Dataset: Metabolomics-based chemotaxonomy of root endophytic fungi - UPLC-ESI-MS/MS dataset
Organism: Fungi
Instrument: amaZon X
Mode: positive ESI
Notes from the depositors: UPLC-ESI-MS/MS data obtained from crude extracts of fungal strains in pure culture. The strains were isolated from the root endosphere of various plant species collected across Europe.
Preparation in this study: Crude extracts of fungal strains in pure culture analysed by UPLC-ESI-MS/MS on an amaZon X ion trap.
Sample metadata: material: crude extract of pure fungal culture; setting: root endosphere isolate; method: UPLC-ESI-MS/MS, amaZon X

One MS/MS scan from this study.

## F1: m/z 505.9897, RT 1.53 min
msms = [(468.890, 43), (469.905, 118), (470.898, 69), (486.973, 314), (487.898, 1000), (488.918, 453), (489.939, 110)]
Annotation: Likely inorganic or metal-containing ion. Confidence 0.65.
